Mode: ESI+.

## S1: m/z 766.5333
strong (>30%): 766.530 [C39H76NO13+ precursor]
medium (5-30%): 291.226 749.497 [C39H73O13+ (NH3 lost)] 750.502
weak (<5%): 101.058 [C5H9O2+] 130.044 133.087 [C6H13O3+] 164.085 273.244 283.714 317.131 [C25H17+] 321.178 335.260 343.130 [C23H19O3+] 345.137 [C12H25O11+] 345.746 359.100 383.220 [C24H31O4+] 425.306 [C21H45O8+] 427.344 [C25H47O5+] 452.279 [C21H42NO9+] 469.222 [C20H37O12+] 624.766 703.392 748.443 751.508 763.399 764.513
ID: Tentative composition C39H76NO13+. A better scan would help confirm this. Estimated probability 0.79. Retention 24.8 min.

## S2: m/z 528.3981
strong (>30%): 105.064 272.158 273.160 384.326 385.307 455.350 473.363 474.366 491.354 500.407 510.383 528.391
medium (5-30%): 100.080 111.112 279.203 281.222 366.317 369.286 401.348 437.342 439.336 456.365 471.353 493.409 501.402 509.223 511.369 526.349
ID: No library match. Candidate ion formulas, none certain: C28H54N3O6+ (score 0.24, explains 71%). Precursor loses NH3 to 511.369, H2O to 510.383, 3 H2O to 474.366. Small ions: 105.064 C3H9N2O2+. Retention 24.8 min.

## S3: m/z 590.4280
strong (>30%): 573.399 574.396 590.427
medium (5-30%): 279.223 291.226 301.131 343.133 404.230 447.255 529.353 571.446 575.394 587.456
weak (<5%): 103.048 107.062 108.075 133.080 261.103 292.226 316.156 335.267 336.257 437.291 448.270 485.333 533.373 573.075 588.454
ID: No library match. Formula: undetermined. Precursor loses NH3 to 573.399. Retention 25.2 min.

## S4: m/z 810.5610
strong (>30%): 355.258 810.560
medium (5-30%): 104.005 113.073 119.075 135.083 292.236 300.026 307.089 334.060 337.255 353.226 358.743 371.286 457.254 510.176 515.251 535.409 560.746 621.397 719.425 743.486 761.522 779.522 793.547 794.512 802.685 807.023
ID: Tentative composition C41H80NO14+. A better scan would help confirm this. Retention 24.7 min.

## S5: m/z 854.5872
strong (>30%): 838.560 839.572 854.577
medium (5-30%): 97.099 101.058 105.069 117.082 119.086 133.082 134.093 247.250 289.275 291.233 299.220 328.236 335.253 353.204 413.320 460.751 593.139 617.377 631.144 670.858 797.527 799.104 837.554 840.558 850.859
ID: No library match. Formula: undetermined. Precursor loses NH3 to 837.554. Small ions: 97.099 C7H13+. Retention 25.0 min.

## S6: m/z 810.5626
strong (>30%): 810.556 [C41H80NO14+ precursor]
medium (5-30%): 121.065 [C8H9O+] 291.230 [C19H31O2+] 793.531 [C41H77O14+ (NH3 lost)] 794.534 795.534
weak (<5%): 89.054 105.066 119.089 123.076 133.082 135.077 273.214 292.235 293.196 [C14H29O6+] 299.189 301.132 316.123 [C10H22NO10+] 335.246 353.217 [C16H33O8+] 387.344 [C23H47O4+] 397.236 [C25H33O4+] 399.210 [C31H27+] 467.317 [C23H47O9+] 485.288 [C22H45O11+] 749.509 [C39H73O13+ (C2H7NO lost)] 774.486 797.533
ID: Ion C41H80NO14+, likely [M+NH4]+ of C41H76O14; structure open. Estimated probability 0.84. Retention 25.1 min.
Chance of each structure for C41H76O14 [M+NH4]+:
CCCCCCCCCc1ccc(OCCOCCOCCOCCOCCOCCOCCOCCOCCOCCOCCOCCOCCO)cc1 52%
CCC(C)CCC(CC)c1ccc(OCCOCCOCCOCCOCCOCCOCCOCCOCCOCCOCCOCCOCCO)cc1 4%
other 44%

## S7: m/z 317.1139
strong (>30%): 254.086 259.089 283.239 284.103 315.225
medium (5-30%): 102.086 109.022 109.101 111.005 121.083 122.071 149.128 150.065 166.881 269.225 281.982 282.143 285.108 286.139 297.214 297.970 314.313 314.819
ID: Tentative composition C16H22KO4+. Another ion of the same compound would help confirm this. Retention 25.0 min.

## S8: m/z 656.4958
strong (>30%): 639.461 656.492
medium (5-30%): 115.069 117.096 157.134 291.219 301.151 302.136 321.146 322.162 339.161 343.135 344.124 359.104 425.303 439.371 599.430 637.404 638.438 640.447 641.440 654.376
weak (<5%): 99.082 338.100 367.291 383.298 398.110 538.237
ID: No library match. Formula: undetermined. Precursor loses NH3 to 639.461. Retention 25.2 min.

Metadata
Sample origin: Bacteria (unidentified marine isolate)
Mass spectrometer: micrOTOF-Q II
Sample metadata: material: bacterial culture extract; medium: A1 liquid medium; extract: ethyl acetate; insecticidal activity class: C; method: C18 reverse phase, ESI positive, micrOTOF-Q II
Dataset: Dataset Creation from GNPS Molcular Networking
